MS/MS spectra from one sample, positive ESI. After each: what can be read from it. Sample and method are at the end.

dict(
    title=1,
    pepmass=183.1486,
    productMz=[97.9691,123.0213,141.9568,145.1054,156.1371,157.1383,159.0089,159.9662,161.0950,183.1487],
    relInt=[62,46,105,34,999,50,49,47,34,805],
    annotation=["","","","","C9H18NO+ loss of HCN","","","","","C10H19N2O+ precursor"]
)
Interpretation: C10H19N2O+; most likely C10H18N2O as [M+H]+. No structure assigned. A better scan would help confirm this. Estimated probability 0.90. tR 2.6 min.

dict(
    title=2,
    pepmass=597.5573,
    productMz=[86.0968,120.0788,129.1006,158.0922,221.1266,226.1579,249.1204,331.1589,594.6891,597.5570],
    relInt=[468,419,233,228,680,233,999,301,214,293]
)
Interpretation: Low-mass fragments fit 86.0968 C5H12N+. Possible markers: 86.0968 (leucine or isoleucine immonium). tR 2.3 min.

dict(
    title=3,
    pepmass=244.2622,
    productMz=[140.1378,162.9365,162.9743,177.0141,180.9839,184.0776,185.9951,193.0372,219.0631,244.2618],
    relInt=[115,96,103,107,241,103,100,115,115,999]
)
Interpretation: Tentative composition C15H34NO+. A better scan would help confirm this. tR 3.2 min.

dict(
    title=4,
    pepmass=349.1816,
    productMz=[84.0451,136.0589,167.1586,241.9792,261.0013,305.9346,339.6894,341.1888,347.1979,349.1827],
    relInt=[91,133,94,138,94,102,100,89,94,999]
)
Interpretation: Tentative composition C14H30NaO8+. This ion alone may not settle the call. tR 2.0 min.

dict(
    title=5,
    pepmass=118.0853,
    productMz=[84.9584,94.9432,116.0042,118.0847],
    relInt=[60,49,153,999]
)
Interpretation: Tentative composition C5H12NO2+. A better scan would help confirm this. tR 3.1 min.

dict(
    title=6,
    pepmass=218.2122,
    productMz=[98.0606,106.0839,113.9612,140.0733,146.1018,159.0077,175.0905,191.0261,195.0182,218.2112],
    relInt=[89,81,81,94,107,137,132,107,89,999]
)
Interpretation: Tentative composition C12H28NO2+. A better scan would help confirm this. tR 2.4 min.

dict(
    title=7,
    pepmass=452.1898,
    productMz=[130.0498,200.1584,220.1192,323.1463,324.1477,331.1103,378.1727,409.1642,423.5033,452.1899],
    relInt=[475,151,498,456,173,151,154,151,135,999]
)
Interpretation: Mass differences fit C5H7NO3 to 323.1463. Low-mass fragments fit 130.0498 C5H8NO3+. tR 2.9 min.

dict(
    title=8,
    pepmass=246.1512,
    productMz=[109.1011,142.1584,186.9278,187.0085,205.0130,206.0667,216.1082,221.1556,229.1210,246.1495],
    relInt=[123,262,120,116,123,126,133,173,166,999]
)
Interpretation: Tentative composition C12H24NO2S+. A better scan would help confirm this. tR 2.9 min.

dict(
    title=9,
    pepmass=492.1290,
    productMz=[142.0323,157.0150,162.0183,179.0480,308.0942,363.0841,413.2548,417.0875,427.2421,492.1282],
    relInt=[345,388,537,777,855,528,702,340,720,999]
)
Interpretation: Mass differences fit C5H7NO3 to 363.0841. tR 2.0 min.

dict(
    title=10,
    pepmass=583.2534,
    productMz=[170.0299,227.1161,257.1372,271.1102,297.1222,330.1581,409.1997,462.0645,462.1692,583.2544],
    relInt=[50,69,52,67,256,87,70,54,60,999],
    annotation=["","C14H15N2O+","","C20H15O+","C17H17N2O3+","C21H20N3O+","","","C30H24NO4+","C33H35N4O6+ precursor"]
)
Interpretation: Tentative composition C33H35N4O6+. Estimated probability 0.83. tR 3.2 min.

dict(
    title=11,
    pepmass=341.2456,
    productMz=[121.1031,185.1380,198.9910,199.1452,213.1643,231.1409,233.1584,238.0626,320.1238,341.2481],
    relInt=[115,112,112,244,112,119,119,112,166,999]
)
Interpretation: Tentative composition C23H33O2+. A better scan would help confirm this. Much of the strong signal is not assigned to this ion. tR 2.9 min.

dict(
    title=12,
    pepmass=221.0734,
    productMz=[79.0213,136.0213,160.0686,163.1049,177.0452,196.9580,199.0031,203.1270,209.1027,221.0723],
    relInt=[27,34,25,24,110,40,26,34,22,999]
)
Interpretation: Tentative composition C11H13N2OS+. tR 2.8 min.

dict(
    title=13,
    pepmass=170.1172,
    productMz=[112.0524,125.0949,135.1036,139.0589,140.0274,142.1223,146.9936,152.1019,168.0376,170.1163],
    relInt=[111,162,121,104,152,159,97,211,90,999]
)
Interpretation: C9H16NO2+; most likely C9H15NO2 as [M+H]+. No structure assigned. tR 2.2 min.

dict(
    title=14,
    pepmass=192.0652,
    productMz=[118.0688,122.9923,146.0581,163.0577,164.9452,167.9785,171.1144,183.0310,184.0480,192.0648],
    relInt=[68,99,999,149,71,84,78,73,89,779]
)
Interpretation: Ion formula C10H10NO3+; adduct and structure open. tR 2.0 min.

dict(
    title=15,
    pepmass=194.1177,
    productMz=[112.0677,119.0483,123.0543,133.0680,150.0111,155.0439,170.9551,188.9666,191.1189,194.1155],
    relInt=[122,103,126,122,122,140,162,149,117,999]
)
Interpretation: Tentative composition C11H16NO2+. tR 2.1 min.

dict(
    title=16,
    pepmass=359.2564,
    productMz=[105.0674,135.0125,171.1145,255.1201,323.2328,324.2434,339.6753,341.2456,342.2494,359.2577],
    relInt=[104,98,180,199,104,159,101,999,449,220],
    annotation=["","","","","","C23H32O+•","","C23H33O2+ loss of H2O","","C23H35O3+ precursor"]
)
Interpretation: C23H35O3+; most likely C23H34O3 as [M+H]+. No structure assigned. A better scan would help confirm this. Estimated probability 0.75. tR 2.9 min.

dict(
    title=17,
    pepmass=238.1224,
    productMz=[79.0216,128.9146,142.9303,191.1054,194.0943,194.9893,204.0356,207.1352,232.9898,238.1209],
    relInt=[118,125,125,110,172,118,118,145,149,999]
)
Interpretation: Tentative composition C16H16NO+. A better scan would help confirm this. tR 2.2 min.

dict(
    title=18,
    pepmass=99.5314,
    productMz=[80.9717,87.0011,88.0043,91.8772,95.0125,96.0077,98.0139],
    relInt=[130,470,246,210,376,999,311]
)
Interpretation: Unknown. tR 2.4 min.

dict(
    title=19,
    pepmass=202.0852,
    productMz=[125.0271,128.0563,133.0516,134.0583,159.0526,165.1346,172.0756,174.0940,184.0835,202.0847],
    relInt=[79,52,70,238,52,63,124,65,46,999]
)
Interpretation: Tentative composition C12H12NO2+. A better scan would help confirm this. tR 2.3 min.

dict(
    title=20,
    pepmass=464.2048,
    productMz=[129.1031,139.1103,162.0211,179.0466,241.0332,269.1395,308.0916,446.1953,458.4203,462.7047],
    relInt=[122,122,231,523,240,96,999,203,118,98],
    annotation=["C6H13N2O+","","C5H8NO3S+","","C10H9O7+","","C10H18N3O6S+","C19H32N3O7S+ loss of H2O","",""]
)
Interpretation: Tentatively 4-hydroxynonenal glutathione, CCCCCC(O)C(CC=O)SCC(NC(=O)CCC(N)C(=O)O)C(=O)NCC(=O)O or a related isomer (C19H33N3O8S, [M+H]+). Estimated probability 0.58. tR 2.2 min.
Chance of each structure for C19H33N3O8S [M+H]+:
- GSHNA, CCCCCC1OC(O)CC1SCC(NC(=O)CCC(N)C(=O)O)C(=O)NCC(=O)O: 21%
- 4-hydroxynonenal glutathione, CCCCCC(O)C(CC=O)SCC(NC(=O)CCC(N)C(=O)O)C(=O)NCC(=O)O: 17%
- none of these: 62%

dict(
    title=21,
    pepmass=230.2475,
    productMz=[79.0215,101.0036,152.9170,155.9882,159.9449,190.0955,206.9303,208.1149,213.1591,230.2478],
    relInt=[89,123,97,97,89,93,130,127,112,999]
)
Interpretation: Tentative composition C14H32NO+. tR 3.1 min.

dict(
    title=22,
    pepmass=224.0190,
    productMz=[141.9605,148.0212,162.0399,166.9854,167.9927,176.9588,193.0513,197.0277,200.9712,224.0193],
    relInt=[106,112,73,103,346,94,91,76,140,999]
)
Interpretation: Tentative composition C10H10NOS2+. The call may need more than this one scan. tR 3.1 min.

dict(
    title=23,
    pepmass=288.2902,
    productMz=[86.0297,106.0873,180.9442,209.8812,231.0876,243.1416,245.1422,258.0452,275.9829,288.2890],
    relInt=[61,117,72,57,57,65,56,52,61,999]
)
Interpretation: Tentative composition C17H38NO2+. tR 3.1 min.

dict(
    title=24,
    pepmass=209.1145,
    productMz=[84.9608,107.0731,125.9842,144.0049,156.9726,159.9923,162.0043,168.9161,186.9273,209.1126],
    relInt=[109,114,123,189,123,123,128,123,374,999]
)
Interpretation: Tentative composition C10H18NaO3+. This ion alone may not settle the call. Much of the strong signal is not assigned to this ion. tR 3.0 min.

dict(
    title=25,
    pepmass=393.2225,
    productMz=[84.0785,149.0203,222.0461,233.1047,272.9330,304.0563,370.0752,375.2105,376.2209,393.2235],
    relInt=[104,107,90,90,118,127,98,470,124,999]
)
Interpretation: [M+Na]+ of C20H34O6; best candidate, uncertain: 6-keto-PGF1a, CCCCCC(O)C=CC1C(O)CC(O)C1CC(=O)CCCCC(=O)O. tR 2.6 min.

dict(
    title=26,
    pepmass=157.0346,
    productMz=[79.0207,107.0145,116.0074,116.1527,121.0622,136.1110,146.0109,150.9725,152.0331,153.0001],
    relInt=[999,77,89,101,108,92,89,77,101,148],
    annotation=["C2H7OS+ loss of C2H6OS","","","","","","","","",""]
)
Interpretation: Tentative composition C4H13O2S2+. A better scan would help confirm this. Estimated probability 0.87. tR 2.2 min.

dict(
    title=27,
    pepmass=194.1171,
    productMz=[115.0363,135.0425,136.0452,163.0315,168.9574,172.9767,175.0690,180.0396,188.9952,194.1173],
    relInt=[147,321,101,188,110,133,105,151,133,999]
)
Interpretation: Tentative composition C11H16NO2+. Much of the strong signal is not assigned to this ion. tR 3.0 min.

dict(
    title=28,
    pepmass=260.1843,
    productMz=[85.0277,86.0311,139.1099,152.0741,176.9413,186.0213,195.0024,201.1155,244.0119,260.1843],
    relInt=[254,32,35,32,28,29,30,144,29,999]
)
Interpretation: Ion formula C13H26NO4+; adduct and structure open. tR 2.2 min.

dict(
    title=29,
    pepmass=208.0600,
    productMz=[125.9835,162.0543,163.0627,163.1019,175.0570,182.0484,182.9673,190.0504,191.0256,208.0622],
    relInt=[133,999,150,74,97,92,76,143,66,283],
    annotation=["","C9H8NO2+ loss of CH2O2","C9H9NO2+•","","","","","C10H8NO3+ loss of H2O","","C10H10NO4+ precursor"]
)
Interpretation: C10H10NO4+; most likely C10H9NO4 as [M+H]+. No structure assigned. A better scan would help confirm this. Estimated probability 0.85. tR 2.0 min.

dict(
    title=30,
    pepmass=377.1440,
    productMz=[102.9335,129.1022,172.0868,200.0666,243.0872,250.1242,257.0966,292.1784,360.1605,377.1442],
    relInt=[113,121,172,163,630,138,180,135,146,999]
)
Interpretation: [M+H]+ of C17H20N4O6; best candidate, uncertain: Riboflavin, Cc1cc2nc3c(=O)[nH]c(=O)nc-3n(CC(O)C(O)C(O)CO)c2cc1C. tR 2.1 min.

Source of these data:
Organism: Mus musculus
MS platform: maXis
Study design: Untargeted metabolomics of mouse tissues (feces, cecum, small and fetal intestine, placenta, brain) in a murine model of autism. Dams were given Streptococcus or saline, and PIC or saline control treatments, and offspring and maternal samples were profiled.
Dataset: CalTech murine model autism study
Repository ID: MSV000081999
